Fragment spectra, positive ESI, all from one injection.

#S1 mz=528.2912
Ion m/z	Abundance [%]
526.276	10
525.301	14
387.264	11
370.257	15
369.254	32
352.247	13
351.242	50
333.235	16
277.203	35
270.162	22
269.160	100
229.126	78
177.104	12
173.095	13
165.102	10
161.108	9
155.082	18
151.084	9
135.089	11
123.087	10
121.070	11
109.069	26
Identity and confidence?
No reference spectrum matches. Formula: undetermined. By mass alone: 165.102 C9H13N2O+, 161.108 C10H13N2+, 155.082 C7H11N2O2+. Retention 201 s.

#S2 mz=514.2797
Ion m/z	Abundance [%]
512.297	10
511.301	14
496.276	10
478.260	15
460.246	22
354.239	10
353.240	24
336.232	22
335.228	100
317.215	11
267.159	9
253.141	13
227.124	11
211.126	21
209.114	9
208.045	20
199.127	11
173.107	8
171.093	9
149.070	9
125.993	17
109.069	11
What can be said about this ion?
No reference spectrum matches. Formula: undetermined. Precursor loses 3 H2O to 460.246. By mass alone: 173.107 C11H13N2+. Retention 209 s.

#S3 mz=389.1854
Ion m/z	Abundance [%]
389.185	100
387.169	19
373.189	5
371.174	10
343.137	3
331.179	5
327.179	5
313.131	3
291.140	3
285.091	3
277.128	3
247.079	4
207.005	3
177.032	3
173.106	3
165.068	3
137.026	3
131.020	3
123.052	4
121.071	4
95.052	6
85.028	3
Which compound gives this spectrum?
Ion formula probably C24H25N2O3+. A better scan would help confirm this. Retention 209 s.

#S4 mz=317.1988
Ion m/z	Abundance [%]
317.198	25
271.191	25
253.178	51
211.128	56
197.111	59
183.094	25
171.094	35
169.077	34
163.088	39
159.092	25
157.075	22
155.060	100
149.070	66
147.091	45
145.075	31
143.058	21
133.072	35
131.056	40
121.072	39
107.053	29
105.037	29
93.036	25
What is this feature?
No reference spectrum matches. Formula: undetermined. By mass alone: 159.092 C10H11N2+. Often a marker: 159.092 (tryptophan immonium); isomers are possible. Retention 210 s.

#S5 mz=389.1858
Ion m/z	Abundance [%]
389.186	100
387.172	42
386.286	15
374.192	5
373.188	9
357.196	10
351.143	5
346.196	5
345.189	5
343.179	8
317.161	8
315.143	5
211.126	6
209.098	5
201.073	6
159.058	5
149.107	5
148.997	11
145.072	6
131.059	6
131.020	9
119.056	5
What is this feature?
Ion formula probably C22H26N2NaO3+. This ion alone may not settle the call. Retention 214 s.

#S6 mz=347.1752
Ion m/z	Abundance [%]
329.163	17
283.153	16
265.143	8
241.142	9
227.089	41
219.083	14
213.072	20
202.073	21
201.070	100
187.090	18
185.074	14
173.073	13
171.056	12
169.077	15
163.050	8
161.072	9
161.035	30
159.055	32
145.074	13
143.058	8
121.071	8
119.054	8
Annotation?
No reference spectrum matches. Formula: undetermined. Precursor loses H2O to 329.163. By mass alone: 163.050 C8H7N2O2+. Retention 216 s.

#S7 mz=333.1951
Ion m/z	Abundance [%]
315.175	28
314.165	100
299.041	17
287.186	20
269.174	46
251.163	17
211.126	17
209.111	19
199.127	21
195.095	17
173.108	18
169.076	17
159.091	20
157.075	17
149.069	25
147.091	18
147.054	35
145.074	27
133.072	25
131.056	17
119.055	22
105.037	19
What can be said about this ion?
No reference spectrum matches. Formula: undetermined. By mass alone: 169.076 C11H9N2+, 159.091 C10H11N2+, 147.091 C9H11N2+. Often a marker: 159.091 (tryptophan immonium); isomers are possible. Retention 216 s.

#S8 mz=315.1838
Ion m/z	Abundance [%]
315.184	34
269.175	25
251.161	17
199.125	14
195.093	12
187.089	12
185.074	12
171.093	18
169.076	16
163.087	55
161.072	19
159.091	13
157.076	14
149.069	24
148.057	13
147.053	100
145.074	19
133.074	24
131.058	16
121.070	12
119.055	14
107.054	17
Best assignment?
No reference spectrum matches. Formula: undetermined. By mass alone: 169.076 C11H9N2+, 157.076 C10H9N2+. Retention 217 s.

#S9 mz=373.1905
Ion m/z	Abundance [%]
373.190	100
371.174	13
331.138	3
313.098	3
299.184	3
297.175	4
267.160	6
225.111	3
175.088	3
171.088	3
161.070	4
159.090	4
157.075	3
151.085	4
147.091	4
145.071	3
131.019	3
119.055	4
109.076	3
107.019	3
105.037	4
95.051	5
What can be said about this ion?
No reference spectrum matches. Formula: undetermined. By mass alone: 147.091 C9H11N2+, 109.076 C6H9N2+. Retention 217 s.

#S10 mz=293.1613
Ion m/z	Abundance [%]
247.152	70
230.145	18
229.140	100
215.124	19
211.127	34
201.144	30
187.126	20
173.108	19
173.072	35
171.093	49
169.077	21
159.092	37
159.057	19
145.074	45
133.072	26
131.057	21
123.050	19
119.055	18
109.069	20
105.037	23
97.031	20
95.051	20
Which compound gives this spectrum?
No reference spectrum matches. Formula: undetermined. By mass alone: 173.108 C11H13N2+, 159.092 C10H11N2+. Often a marker: 159.092 (tryptophan immonium); isomers are possible. Retention 218 s.

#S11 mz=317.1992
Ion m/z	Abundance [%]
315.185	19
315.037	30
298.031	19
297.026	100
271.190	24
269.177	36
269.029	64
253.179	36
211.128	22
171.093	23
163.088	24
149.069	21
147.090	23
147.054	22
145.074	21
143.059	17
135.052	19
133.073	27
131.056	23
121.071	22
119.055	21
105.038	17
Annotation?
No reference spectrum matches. Formula: undetermined. Retention 220 s.

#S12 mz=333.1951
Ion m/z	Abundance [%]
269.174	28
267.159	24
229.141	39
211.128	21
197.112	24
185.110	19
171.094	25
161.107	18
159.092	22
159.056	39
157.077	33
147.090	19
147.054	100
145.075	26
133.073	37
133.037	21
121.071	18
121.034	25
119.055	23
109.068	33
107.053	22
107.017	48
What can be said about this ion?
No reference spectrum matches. Formula: undetermined. By mass alone: 161.107 C10H13N2+, 159.092 C10H11N2+. Often a marker: 159.092 (tryptophan immonium); isomers are possible. Retention 227 s.

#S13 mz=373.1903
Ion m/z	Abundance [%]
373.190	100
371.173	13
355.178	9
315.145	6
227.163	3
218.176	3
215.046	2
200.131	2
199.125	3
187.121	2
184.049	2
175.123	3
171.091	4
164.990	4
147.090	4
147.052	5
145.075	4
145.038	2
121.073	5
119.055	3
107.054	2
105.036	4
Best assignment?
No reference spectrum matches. Formula: undetermined. Precursor loses H2O to 355.178. By mass alone: 171.091 C11H11N2+. Retention 228 s.

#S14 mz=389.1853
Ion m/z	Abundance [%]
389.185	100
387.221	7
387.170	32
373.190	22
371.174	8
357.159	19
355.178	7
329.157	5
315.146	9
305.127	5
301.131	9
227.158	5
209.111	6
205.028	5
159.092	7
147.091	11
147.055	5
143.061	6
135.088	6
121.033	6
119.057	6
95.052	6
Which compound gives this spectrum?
Ion formula probably C24H25N2O3+. A better scan would help confirm this. Retention 229 s.

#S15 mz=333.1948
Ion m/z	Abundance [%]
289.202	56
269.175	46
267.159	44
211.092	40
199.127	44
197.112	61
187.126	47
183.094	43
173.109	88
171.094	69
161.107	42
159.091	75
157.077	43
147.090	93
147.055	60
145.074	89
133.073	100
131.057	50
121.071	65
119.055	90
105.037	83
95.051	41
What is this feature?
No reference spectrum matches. Formula: undetermined. By mass alone: 161.107 C10H13N2+, 147.055 C8H7N2O+. Retention 229 s.

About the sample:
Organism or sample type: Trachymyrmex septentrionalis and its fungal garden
MS platform: impact HD
Sample metadata: material: fungus garden; latitude and longitude as deposited: 34.69 N, 78.62 W; extract: dichloromethane:methanol 2:1
Data set: Trachymyrmex septentrionalis fungus gardens - NJ2017-NC2019
Tags: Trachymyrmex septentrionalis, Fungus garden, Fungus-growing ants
